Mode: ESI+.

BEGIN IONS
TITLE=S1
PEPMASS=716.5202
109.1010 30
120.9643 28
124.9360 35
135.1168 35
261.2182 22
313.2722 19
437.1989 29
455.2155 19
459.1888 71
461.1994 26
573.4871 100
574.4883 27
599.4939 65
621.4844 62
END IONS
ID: The ion is C39H75NO8P+. Eluted at 11.2 min.

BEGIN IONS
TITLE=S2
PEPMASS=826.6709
95.0842 5
167.0731 12 C12H9N+•
175.1487 5 C13H19+
193.0885 6
233.2238 8
245.2251 6 C18H29+
250.2514 14 C17H32N+
262.2520 100 C18H32N+
263.2552 19
264.2669 9
280.2636 11 C18H34NO+
384.3811 5
628.5995 11
646.6173 11
END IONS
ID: A weak lead: HexCer 42:2;O3, C48H91NO9, [M+H]+. This scan alone may not settle the call. Confidence 0.68. Eluted at 10.9 min.

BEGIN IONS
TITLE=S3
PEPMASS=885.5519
547.2329 81 C33H31N4O4+
548.2368 32
549.2357 6
579.2602 12 C34H35N4O5+
580.2651 4
606.2454 24 C35H34N4O6+•
607.2539 100 C35H35N4O6+
608.2575 38
609.2638 7
857.5568 5 C54H73N4O5+
885.5511 23 precursor
END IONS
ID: Likely formula C55H72N4O6 ([M+H]+, ion C55H73N4O6+). Likely class: Tetrapyrroles and derivatives. Confidence 0.90. Eluted at 11.4 min.
Possible structures for C55H72N4O6 [M+H]+ (probability): C=CC1=C(C)C2=NC1=CC1=NC(=C(CC)C1=CO)C=c1[nH]c3c(c1C)C(=O)C(C(=O)OC)C=3C1=NC(=C2)C(C)C1CCC(=O)OCC=C(C)CCCC(C)CCCC(C)CCCC(C)C 0.30; C=CC1=C(C)C2=NC1=CC1=NC(=CC3=NC4=C(C5=NC(=C2)C(C)C5CCC(=O)OCC=C(C)CCCC(C)CCCC(C)CCCC(C)C)C(O)(C(=O)OC)C(=O)C4=C3C)C(CC)=C1C 0.07; C=CC1=C2C=C3N=C(C=c4[nH]c5c(c4C)C(=O)C(C(=O)OC)C=5C4=NC(=CC(=N2)C1=CO)C(C)C4CCC(=O)OCC=C(C)CCCC(C)CCCC(C)CCCC(C)C)C(CC)=C3C 0.04; something else 0.59

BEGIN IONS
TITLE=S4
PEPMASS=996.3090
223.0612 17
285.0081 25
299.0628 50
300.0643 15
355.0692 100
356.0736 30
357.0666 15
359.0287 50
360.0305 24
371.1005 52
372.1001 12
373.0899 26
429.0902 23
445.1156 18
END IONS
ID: Likely siloxane background ion. Confidence 0.95. Eluted at 10.7 min.

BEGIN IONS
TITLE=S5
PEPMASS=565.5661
281.2954 12 C18H37N2+
282.2780 99 C18H36NO+
283.2824 21
284.2853 4
299.3048 14 C18H39N2O+
309.3243 9
310.3091 100 C20H40NO+
311.3134 26
327.3369 13 C20H43N2O+
565.5701 3 precursor
END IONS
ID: Likely N-[2-(hexadecanoylamino)ethyl]octadecanamide, CCCCCCCCCCCCCCCCCC(=O)NCCNC(=O)CCCCCCCCCCCCCCC or a close isomer (C36H72N2O2, [M+H]+). Likely class: Fatty Acyls. Confidence 0.73. Eluted at 11.4 min.
Possible structures for C36H72N2O2 [M+H]+ (probability): N-[2-(hexadecanoylamino)ethyl]octadecanamide, CCCCCCCCCCCCCCCCCC(=O)NCCNC(=O)CCCCCCCCCCCCCCC 0.73; something else 0.27

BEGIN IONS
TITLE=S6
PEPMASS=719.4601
119.0869 13
120.9665 52
261.2193 11 C16H30NaO+
265.2531 13 C18H33O+
437.2051 14 C21H35NaO6P+
459.2425 11
573.4872 20
574.4961 20 C37H66O4+•
599.5042 74
600.5082 42
621.4863 100 C39H66NaO4+
622.4897 45
716.4355 11
719.4668 25 precursor
END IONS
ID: Probably PA 36:4, C39H69O8P, as [M+Na]+. This scan alone may not settle the call. Confidence 0.81. Eluted at 10.8 min.

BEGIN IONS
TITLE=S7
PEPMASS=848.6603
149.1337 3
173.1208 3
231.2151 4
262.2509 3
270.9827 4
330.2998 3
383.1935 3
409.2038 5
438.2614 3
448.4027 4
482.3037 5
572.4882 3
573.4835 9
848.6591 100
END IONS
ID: Best ion formula, uncertain: C48H91NNaO9+. This ion alone may not settle the call. Eluted at 10.9 min.

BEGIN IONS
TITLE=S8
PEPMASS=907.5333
167.0553 21
225.0419 15
239.0945 37 C15H13NO2+•
299.0618 31
355.0704 42 C21H11N2O4+
356.0688 10
359.0271 27
429.0878 28
430.0894 15
553.2189 100 C33H30N4NaO3+
554.2247 30
629.2394 25
630.2432 16 C35H35N4NaO6+•
907.5385 13 precursor
END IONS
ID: Best ion formula, uncertain: C55H72N4NaO6+. This scan alone may not settle the call. Confidence 0.71. Eluted at 11.4 min.
Possible structures for C55H72N4O6 [M+Na]+ (probability): Pheophytin-b, C=Cc1c(C)c2cc3nc(c4c5[nH]c(cc6nc(cc1[nH]2)C(C=O)=C6CC)c(C)c5C(=O)C4C(=O)OC)C(CCC(=O)OCC=C(C)CCCC(C)CCCC(C)CCCC(C)C)C3C 0.15; C=CC1=C(C)C2=NC1=CC1=NC(=CC3=NC4=C(C5=NC(=C2)C(C)C5CC(O)C(=O)OCC=C(C)CCCC(C)CCCC(C)CCCC(C)C)C(C(=O)OC)C(=O)C4=C3C)C(CC)=C1C 0.03; something else 0.82

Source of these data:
Organism or sample type: Acer (maple)
MS platform: maXis
Extract: dichloromethane-methanol (2:1)
Material: maple leaves
Method: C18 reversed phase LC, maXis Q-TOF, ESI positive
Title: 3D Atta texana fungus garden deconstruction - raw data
